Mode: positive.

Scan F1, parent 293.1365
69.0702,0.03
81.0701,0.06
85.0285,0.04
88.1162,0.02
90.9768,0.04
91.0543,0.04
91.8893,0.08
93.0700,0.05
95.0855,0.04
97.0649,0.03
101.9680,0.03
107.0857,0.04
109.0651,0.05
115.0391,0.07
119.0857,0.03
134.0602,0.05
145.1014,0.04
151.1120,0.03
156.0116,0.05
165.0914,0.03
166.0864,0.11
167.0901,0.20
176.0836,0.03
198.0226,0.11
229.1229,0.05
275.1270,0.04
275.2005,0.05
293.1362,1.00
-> Best ion formula, uncertain: C14H22NaO5+. Another ion of the same compound would help confirm this. Observed at 3.5 min.

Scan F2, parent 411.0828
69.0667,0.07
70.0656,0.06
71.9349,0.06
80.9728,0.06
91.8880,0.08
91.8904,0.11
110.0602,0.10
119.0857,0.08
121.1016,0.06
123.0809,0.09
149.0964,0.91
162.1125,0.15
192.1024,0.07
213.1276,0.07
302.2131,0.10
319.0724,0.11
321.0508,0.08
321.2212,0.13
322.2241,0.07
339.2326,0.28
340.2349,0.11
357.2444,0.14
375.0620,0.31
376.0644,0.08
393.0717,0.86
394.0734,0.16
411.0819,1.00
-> Best ion formula, uncertain: C20H15N2O8+. Observed at 3.7 min.

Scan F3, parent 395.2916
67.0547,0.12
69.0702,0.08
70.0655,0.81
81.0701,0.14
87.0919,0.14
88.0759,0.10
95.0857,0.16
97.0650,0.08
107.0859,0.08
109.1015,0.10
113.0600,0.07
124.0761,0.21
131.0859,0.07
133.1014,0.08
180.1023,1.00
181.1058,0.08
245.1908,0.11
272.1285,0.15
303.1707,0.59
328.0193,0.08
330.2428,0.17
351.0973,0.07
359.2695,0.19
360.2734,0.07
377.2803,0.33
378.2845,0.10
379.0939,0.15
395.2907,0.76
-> The ion is C22H39N2O4+. A better scan would help confirm this. Observed at 3.7 min.
Peak formulas, by exact mass: 395.2907: precursor; 377.2803: C22H37N2O3+; 359.2695: C22H35N2O2+; 330.2428: C21H32NO2+; 245.1908: C17H25O+; 180.1023: C10H14NO2+; 133.1014: C10H13+; 131.0859: C10H11+; 124.0761: C7H10NO+; 113.0600: C6H9O2+; 109.1015: C8H13+; 107.0859: C8H11+; 97.0650: C6H9O+; 95.0857: C7H11+; 88.0759: C4H10NO+; 87.0919: C4H11N2+; 81.0701: C6H9+; 70.0655: C4H8N+; 69.0702: C5H9+; 67.0547: C5H7+

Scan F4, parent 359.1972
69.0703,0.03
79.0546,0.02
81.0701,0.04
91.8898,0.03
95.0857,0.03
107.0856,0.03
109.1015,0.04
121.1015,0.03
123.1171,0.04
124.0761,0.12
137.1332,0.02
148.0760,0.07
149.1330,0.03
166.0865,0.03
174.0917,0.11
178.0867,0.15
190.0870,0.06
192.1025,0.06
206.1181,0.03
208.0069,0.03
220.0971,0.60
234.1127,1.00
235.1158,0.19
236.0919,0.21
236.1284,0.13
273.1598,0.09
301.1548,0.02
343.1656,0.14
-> Best ion formula, uncertain: C20H27N2O4+. Observed at 3.5 min.
Peak formulas, by exact mass: 343.1656: C19H23N2O4+; 273.1598: C16H21N2O2+; 236.1284: C13H18NO3+; 236.0919: C12H14NO4+; 234.1127: C13H16NO3+; 220.0971: C12H14NO3+; 192.1025: C11H14NO2+; 190.0870: C11H12NO2+; 178.0867: C10H12NO2+; 174.0917: C11H12NO+; 148.0760: C9H10NO+; 124.0761: C7H10NO+; 81.0701: C6H9+

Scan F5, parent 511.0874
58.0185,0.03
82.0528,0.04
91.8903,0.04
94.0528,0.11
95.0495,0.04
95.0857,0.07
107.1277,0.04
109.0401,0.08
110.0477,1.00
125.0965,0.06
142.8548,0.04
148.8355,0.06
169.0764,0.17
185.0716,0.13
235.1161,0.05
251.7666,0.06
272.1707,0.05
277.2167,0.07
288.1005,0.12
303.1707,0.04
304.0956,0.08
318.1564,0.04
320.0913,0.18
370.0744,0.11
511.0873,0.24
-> Low-mass fragments fit 125.0965 C8H13O+, 109.0401 C5H5N2O+, 95.0857 C7H11+. Observed at 3.6 min.

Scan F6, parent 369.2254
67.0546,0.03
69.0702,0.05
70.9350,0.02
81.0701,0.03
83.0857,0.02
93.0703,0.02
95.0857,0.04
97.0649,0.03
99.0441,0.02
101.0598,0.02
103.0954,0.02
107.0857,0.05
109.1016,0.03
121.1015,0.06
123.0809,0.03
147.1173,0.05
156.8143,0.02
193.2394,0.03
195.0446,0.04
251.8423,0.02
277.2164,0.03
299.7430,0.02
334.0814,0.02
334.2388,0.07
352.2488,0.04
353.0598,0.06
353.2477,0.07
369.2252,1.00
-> The ion is C18H34NaO6+. Another ion of the same compound would help confirm this. Observed at 3.8 min.
Peak formulas, by exact mass: 369.2252: precursor; 277.2164: C18H29O2+; 147.1173: C11H15+; 123.0809: C8H11O+; 121.1015: C9H13+; 109.1016: C8H13+; 107.0857: C8H11+; 101.0598: C5H9O2+; 99.0441: C5H7O2+; 97.0649: C6H9O+; 95.0857: C7H11+; 93.0703: C7H9+; 83.0857: C6H11+; 81.0701: C6H9+; 69.0702: C5H9+; 67.0546: C5H7+

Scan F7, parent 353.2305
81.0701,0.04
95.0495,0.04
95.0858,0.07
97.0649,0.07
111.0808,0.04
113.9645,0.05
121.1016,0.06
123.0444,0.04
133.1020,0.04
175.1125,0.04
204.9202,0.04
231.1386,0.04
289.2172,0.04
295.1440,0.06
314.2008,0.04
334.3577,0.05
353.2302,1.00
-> Best ion formula, uncertain: C18H34NaO5+. A better scan would help confirm this. Observed at 3.7 min.
Peak formulas, by exact mass: 353.2302: precursor; 175.1125: C12H15O+; 133.1020: C10H13+; 123.0444: C7H7O2+; 121.1016: C9H13+; 111.0808: C7H11O+; 97.0649: C6H9O+; 95.0858: C7H11+; 95.0495: C6H7O+; 81.0701: C6H9+

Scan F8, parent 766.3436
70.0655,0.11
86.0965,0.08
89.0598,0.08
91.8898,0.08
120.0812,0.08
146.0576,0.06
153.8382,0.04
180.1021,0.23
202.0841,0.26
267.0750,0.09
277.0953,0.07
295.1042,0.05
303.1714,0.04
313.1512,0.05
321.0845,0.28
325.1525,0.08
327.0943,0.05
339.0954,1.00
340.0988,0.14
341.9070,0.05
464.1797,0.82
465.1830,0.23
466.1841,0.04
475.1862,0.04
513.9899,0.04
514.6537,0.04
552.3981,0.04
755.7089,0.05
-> Low-mass fragments fit 120.0812 C8H10N+, 89.0598 C4H9O2+, 86.0965 C5H12N+, 70.0655 C4H8N+. Observed at 3.3 min.

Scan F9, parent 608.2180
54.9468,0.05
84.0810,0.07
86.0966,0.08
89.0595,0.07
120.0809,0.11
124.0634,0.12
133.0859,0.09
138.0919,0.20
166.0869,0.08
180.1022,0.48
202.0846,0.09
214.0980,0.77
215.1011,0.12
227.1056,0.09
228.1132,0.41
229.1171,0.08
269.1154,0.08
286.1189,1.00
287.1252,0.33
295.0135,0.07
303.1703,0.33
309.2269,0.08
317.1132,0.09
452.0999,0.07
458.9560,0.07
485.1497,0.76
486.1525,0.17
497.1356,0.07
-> Low-mass fragments fit 166.0869 C9H12NO2+, 138.0919 C8H12NO+, 133.0859 C6H13O3+, 120.0809 C8H10N+, 89.0595 C4H9O2+, 86.0966 C5H12N+, 84.0810 C5H10N+. Observed at 3.3 min.

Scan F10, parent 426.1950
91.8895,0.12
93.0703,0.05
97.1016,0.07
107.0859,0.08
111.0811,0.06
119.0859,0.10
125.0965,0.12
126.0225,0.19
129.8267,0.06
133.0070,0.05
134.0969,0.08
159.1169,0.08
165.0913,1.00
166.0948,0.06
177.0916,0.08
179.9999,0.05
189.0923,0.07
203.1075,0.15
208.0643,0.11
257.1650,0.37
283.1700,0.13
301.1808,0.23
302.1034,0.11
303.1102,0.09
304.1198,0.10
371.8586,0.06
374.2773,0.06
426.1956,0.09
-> C21H32NO6S+; most likely C21H31NO6S as [M+H]+. No structure assigned. A better scan would help confirm this. Observed at 3.6 min.
Peak formulas, by exact mass: 426.1956: precursor; 301.1808: C19H25O3+; 283.1700: C19H23O2+; 208.0643: C7H14NO4S+; 203.1075: C13H15O2+; 189.0923: C12H13O2+; 177.0916: C11H13O2+; 165.0913: C10H13O2+; 159.1169: C12H15+; 134.0969: C9H12N+; 126.0225: C2H8NO3S+; 125.0965: C8H13O+; 119.0859: C9H11+; 111.0811: C7H11O+; 107.0859: C8H11+; 97.1016: C7H13+; 93.0703: C7H9+

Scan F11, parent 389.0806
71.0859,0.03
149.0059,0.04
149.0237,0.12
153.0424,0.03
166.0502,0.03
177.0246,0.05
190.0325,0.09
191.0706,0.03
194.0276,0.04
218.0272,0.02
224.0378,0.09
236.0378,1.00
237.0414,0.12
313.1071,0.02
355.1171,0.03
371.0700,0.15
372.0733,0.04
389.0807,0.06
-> Formula candidates: C18H17N2O6S+, score 0.77. If right, neutral C18H16N2O6S, [M+H]+. Under C18H17N2O6S+: assigned ions: 371.0700 C18H15N2O5S+, 236.0378 C11H10NO3S+, 224.0378 C10H10NO3S+, 194.0276 C9H8NO2S+, 190.0325 C10H8NOS+, 149.0237 C8H5O3+. Losses from the precursor: H2O to 371.0700. Observed at 3.3 min.

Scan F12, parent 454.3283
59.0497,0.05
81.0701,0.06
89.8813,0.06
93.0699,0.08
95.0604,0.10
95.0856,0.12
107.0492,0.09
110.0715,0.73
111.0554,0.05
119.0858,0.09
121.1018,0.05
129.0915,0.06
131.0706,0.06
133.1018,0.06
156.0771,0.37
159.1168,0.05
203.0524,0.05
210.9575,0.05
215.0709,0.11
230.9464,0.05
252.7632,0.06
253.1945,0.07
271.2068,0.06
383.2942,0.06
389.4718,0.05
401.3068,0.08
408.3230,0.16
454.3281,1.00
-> Best ion formula, uncertain: C24H44N3O5+. A better scan would help confirm this. Observed at 3.7 min.
Peak formulas, by exact mass: 454.3281: precursor; 408.3230: C23H42N3O3+; 215.0709: C13H11O3+; 159.1168: C12H15+; 156.0771: C6H10N3O2+; 133.1018: C10H13+; 131.0706: C6H11O3+; 129.0915: C7H13O2+; 121.1018: C9H13+; 119.0858: C9H11+; 111.0554: C5H7N2O+; 110.0715: C5H8N3+; 107.0492: C7H7O+; 95.0856: C7H11+; 95.0604: C5H7N2+; 93.0699: C7H9+; 81.0701: C6H9+; 59.0497: C3H7O+

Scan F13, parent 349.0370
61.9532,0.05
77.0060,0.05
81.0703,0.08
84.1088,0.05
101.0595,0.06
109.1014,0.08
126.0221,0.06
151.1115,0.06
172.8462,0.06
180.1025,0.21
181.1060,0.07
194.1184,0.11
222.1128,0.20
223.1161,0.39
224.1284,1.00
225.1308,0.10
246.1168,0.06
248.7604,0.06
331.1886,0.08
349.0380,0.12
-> The ion is C12H14KN4O4S+. Another ion of the same compound would help confirm this. Much of the strong signal is not assigned to this ion. Observed at 3.4 min.

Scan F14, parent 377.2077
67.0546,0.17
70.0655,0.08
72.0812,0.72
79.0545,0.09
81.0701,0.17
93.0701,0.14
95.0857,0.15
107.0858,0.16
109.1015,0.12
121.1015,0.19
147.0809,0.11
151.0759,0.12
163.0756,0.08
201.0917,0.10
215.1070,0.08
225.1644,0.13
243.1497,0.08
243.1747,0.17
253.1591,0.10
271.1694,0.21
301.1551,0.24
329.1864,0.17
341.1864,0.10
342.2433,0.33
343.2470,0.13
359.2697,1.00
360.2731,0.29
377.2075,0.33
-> Low-mass fragments fit 151.0759 C9H11O2+, 121.1015 C9H13+, 109.1015 C8H13+, 107.0858 C8H11+, 95.0857 C7H11+, 93.0701 C7H9+, 81.0701 C6H9+, 79.0545 C6H7+, 72.0812 C4H10N+, 70.0655 C4H8N+, 67.0546 C5H7+. Observed at 3.7 min.

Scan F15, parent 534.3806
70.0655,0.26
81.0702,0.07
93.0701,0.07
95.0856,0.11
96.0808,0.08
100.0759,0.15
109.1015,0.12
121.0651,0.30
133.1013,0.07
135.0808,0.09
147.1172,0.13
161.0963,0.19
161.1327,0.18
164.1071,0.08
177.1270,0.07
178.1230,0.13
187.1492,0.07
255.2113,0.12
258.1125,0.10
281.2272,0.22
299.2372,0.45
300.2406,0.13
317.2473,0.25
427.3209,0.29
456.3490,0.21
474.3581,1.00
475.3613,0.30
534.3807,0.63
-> Best ion formula, uncertain: C31H52NO6+. A better scan would help confirm this. Observed at 3.7 min.
Peak formulas, by exact mass: 534.3807: precursor; 474.3581: C29H48NO4+; 456.3490: C29H46NO3+; 427.3209: C28H43O3+; 317.2473: C21H33O2+; 299.2372: C21H31O+; 281.2272: C21H29+; 258.1125: C15H16NO3+; 255.2113: C19H27+; 187.1492: C14H19+; 178.1230: C11H16NO+; 177.1270: C12H17O+; 164.1071: C10H14NO+; 161.1327: C12H17+; 161.0963: C11H13O+; 147.1172: C11H15+; 135.0808: C9H11O+; 133.1013: C10H13+; 121.0651: C8H9O+; 109.1015: C8H13+; 100.0759: C5H10NO+; 96.0808: C6H10N+; 95.0856: C7H11+; 93.0701: C7H9+; 81.0702: C6H9+; 70.0655: C4H8N+

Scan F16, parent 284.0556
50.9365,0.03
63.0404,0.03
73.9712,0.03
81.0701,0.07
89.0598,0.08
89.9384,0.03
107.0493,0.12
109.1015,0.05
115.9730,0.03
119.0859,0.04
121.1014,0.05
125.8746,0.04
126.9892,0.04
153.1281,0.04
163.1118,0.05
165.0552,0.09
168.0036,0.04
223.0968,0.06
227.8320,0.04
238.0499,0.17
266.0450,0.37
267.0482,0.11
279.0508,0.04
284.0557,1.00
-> Best ion formula, uncertain: C15H10NO5+. Observed at 3.3 min.

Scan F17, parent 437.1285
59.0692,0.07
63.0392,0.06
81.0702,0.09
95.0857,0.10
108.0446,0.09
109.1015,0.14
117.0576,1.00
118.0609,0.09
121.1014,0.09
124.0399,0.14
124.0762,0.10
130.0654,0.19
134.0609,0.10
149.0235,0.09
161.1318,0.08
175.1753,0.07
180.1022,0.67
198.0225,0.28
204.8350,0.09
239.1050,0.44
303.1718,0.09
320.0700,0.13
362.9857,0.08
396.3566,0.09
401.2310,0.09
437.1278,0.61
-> Formula candidates: C22H21N4O4S+, score 0.52. If right, neutral C22H20N4O4S, [M+H]+. Under C22H21N4O4S+: peaks explained: 320.0700 C14H14N3O4S+, 198.0225 C8H8NO3S+, 180.1022 C10H14NO2+, 149.0235 C8H5O3+, 134.0609 C8H8NO+, 130.0654 C9H8N+, 124.0762 C7H10NO+, 124.0399 C6H6NO2+, 121.1014 C9H13+, 109.1015 C8H13+, 108.0446 C6H6NO+, 95.0857 C7H11+, 81.0702 C6H9+. Observed at 3.6 min.

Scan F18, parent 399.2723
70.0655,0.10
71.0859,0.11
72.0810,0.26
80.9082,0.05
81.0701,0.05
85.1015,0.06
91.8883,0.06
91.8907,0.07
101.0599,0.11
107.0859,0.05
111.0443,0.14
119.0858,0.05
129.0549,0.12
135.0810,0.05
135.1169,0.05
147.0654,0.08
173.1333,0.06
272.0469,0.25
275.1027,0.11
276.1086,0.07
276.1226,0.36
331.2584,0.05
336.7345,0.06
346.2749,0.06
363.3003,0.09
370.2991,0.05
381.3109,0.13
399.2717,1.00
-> Low-mass fragments fit 173.1333 C13H17+, 147.0654 C6H11O4+, 135.1169 C10H15+, 135.0810 C9H11O+, 129.0549 C6H9O3+, 119.0858 C9H11+, 111.0443 C6H7O2+, 107.0859 C8H11+, 101.0599 C5H9O2+, 85.1015 C6H13+, 81.0701 C6H9+, 72.0810 C4H10N+, 71.0859 C5H11+, 70.0655 C4H8N+. Often a marker: 70.0655 (proline immonium); isomers are possible. Observed at 3.5 min.

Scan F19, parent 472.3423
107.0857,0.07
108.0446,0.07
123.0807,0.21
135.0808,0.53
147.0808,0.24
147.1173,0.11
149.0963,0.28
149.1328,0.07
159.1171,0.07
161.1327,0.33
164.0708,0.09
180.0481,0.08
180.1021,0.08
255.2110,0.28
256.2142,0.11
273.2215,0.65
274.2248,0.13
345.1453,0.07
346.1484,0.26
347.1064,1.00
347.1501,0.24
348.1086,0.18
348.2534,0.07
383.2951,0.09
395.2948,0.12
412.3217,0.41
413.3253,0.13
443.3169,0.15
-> The ion is C29H46NO4+. Likely class: Steroids and steroid derivatives. Observed at 3.6 min.
Peak formulas, by exact mass: 443.3169: C28H43O4+; 412.3217: C27H42NO2+; 395.2948: C27H39O2+; 383.2951: C26H39O2+; 348.2534: C21H34NO3+; 273.2215: C19H29O+; 255.2110: C19H27+; 180.1021: C10H14NO2+; 164.0708: C9H10NO2+; 161.1327: C12H17+; 159.1171: C12H15+; 149.1328: C11H17+; 149.0963: C10H13O+; 147.1173: C11H15+; 147.0808: C10H11O+; 135.0808: C9H11O+; 123.0807: C8H11O+; 108.0446: C6H6NO+; 107.0857: C8H11+

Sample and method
Organism: Homo sapiens
Mass spectrometer: Q Exactive
Preparation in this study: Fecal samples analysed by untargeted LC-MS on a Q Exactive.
Material: feces
Clinical group: inflammatory bowel disease
Study: IBD Stool Samples Metabolomics
Repository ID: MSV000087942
